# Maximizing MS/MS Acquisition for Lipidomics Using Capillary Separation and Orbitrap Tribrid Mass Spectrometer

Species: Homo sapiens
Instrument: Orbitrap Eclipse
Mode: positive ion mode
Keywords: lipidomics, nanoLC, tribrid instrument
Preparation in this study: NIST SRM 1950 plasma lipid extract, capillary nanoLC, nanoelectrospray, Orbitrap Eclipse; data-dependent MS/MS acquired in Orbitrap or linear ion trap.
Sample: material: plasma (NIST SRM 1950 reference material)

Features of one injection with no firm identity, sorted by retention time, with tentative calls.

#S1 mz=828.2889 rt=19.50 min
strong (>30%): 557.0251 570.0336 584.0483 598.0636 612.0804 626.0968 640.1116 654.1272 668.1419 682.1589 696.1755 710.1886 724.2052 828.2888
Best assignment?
Not annotated.

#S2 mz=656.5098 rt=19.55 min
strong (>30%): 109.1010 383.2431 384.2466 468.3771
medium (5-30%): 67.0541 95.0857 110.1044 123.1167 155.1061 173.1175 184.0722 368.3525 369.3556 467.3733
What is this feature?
Composition C37H70NO8+; not identified further.

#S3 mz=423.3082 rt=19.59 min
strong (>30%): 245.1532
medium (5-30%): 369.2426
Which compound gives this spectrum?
Composition C23H44NaO5+; not identified further. This ion alone may not settle the call. Some main peaks are unassigned, so the spectrum may be mixed.

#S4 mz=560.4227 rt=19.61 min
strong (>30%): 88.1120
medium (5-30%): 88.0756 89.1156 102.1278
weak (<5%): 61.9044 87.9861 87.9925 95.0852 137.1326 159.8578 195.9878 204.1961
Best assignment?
Small ions: 102.1278 C6H16N+, 88.1120 C5H14N+, 88.0756 C4H10NO+. Candidate ion formulas, none certain: C34H59NO3P+ (56% of fragment height).

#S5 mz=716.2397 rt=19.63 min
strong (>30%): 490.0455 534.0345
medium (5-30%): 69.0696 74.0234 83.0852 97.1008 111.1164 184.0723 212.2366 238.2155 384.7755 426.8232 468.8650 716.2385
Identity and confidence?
Candidate ion formulas, none certain: C31H42NO18+ (68% of fragment height). If C31H42NO18+: peaks explained: 534.0345 C18H16NO18+, 490.0455 C17H16NO16+, 238.2155 C15H28NO+, 212.2366 C14H30N+, 111.1164 C8H15+, 97.1008 C7H13+, 83.0852 C6H11+, 69.0696 C5H9+.

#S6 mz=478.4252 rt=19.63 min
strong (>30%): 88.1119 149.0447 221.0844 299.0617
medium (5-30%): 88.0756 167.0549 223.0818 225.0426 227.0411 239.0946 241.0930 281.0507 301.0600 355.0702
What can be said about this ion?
Small ions: 88.1119 C5H14N+, 88.0756 C4H10NO+.

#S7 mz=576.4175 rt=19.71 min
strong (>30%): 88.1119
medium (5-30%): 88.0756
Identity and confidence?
Small ions: 88.1119 C5H14N+, 88.0756 C4H10NO+.

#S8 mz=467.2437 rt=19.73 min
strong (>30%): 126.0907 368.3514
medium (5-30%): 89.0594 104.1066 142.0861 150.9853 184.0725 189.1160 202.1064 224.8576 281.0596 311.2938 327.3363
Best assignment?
Small ions: 142.0861 C7H12NO2+, 126.0907 C7H12NO+, 104.1066 C5H14NO+, 89.0594 C4H9O2+. Possible markers: 104.1066 (choline), 89.0594 (polyethylene glycol unit).

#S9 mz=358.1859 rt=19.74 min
strong (>30%): 57.0698 [C4H9+] 99.0438 [C5H7O2+]
medium (5-30%): 55.0179 [C3H3O+] 71.0854 [C5H11+] 85.1010 [C6H13+] 269.1379 [C14H21O5+ (loss of C3H7NO2)] 314.3058
Which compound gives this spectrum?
Best ion formula, uncertain: C17H28NO7+.

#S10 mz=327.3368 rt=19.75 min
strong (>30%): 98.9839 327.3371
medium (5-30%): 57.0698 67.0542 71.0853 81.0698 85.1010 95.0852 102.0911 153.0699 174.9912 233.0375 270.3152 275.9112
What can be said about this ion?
Small ions: 102.0911 C5H12NO+, 95.0852 C7H11+, 85.1010 C6H13+, 81.0698 C6H9+, 71.0853 C5H11+, 67.0542 C5H7+, 57.0698 C4H9+.

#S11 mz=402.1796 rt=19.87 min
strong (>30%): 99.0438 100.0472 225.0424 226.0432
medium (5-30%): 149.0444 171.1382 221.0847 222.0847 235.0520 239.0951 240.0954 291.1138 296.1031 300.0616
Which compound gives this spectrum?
Small ions: 149.0444 C5H9O5+, 99.0438 C5H7O2+.

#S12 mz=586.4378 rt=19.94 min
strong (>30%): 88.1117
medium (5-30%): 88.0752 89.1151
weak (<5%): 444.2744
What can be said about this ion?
Small ions: 88.1117 C5H14N+, 88.0752 C4H10NO+.

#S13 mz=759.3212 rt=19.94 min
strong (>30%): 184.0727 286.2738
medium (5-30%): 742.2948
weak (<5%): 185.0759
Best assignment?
Candidate ion formulas, none certain: C38H48N4NaO11+ (87% of fragment height); C40H47N4O11+ (87% of fragment height).

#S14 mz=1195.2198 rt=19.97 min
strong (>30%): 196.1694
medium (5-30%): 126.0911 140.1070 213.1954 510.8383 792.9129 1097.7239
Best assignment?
Small ions: 140.1070 C8H14NO+, 126.0911 C7H12NO+.

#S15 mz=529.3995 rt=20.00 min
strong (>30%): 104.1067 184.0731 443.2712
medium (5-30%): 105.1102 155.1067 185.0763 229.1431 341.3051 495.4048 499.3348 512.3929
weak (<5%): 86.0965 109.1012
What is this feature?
Small ions: 155.1067 C9H15O2+, 104.1067 C5H14NO+. Possible markers: 104.1067 (choline).

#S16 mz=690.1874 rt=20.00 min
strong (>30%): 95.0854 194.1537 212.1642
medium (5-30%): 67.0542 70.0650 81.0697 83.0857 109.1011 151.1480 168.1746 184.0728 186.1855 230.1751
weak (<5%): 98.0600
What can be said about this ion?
Candidate ion formulas, none certain: C28H36NO19+ (88% of fragment height). If C28H36NO19+: fragment formulas: 230.1751 C12H24NO3+, 212.1642 C12H22NO2+, 194.1537 C12H20NO+, 186.1855 C11H24NO+, 168.1746 C11H22N+, 151.1480 C11H19+, 109.1011 C8H13+, 95.0854 C7H11+, 83.0857 C6H11+, 81.0697 C6H9+, 67.0542 C5H7+.

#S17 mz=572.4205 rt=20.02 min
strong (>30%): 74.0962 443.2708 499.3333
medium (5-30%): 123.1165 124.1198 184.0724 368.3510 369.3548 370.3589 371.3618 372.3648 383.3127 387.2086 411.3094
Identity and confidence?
Small ions: 123.1165 C9H15+, 74.0962 C4H12N+.

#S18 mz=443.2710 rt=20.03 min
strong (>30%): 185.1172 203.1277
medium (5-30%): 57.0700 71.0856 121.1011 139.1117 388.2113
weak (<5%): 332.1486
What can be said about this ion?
Small ions: 139.1117 C9H15O+, 121.1011 C9H13+, 71.0856 C5H11+, 57.0700 C4H9+.

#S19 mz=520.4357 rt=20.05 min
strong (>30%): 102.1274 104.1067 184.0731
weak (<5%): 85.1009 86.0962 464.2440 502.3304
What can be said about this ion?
Small ions: 104.1067 C5H14NO+, 102.1274 C6H16N+. Possible markers: 104.1067 (choline).

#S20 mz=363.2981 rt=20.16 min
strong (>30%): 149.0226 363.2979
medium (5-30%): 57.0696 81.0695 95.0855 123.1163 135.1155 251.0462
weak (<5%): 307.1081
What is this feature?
Small ions: 123.1163 C9H15+, 95.0855 C7H11+, 81.0695 C6H9+, 57.0696 C4H9+.

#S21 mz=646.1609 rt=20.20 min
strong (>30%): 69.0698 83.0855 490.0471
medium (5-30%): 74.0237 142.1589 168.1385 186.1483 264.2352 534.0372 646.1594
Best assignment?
Small ions: 142.1589 C9H20N+, 83.0855 C6H11+, 74.0237 C2H4NO2+, 69.0698 C5H9+.

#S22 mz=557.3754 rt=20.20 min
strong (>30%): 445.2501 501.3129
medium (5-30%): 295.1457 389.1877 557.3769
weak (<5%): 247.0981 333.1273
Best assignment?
Neutral losses: C4H8 to 501.3129. Candidate ion formulas, none certain: C34H54O4P+ (77% of fragment height).

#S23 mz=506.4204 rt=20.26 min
strong (>30%): 88.1117 [C5H14N+]
medium (5-30%): 88.0754 [C4H10NO+]
What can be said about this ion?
Best ion formula, uncertain: C31H56NO4+.

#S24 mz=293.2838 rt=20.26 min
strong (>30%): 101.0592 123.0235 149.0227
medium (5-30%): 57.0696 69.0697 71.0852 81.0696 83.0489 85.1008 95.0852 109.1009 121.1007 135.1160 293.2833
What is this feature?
Small ions: 135.1160 C10H15+, 121.1007 C9H13+, 109.1009 C8H13+, 95.0852 C7H11+, 85.1008 C6H13+, 83.0489 C5H7O+, 81.0696 C6H9+, 71.0852 C5H11+, 69.0697 C5H9+, 57.0696 C4H9+.

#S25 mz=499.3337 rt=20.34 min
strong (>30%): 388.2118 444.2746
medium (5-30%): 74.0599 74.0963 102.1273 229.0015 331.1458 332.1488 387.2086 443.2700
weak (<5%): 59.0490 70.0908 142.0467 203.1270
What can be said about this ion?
Neutral losses: C4H8 to 443.2700. Small ions: 102.1273 C6H16N+, 74.0963 C4H12N+, 74.0599 C3H8NO+.

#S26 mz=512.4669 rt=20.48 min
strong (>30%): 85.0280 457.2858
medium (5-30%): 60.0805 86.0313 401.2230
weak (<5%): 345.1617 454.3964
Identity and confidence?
Small ions: 85.0280 C4H5O2+, 60.0805 C3H10N+. Possible markers: 85.0280 (the acylcarnitine marker).

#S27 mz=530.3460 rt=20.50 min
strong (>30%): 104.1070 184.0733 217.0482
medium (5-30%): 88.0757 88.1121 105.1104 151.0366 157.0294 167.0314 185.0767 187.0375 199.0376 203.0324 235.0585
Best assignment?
Small ions: 104.1070 C5H14NO+, 88.1121 C5H14N+, 88.0757 C4H10NO+. Possible markers: 104.1070 (choline).

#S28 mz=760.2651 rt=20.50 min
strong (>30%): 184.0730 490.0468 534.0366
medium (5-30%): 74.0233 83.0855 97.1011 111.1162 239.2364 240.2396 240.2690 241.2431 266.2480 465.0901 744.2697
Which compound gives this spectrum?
Small ions: 111.1162 C8H15+, 97.1011 C7H13+, 83.0855 C6H11+, 74.0233 C2H4NO2+.

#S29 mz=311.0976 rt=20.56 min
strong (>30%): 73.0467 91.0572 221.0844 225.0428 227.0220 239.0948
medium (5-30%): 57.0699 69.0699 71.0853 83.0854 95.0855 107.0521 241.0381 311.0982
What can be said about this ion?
Small ions: 95.0855 C7H11+, 83.0854 C6H11+, 71.0853 C5H11+, 69.0699 C5H9+, 57.0699 C4H9+.
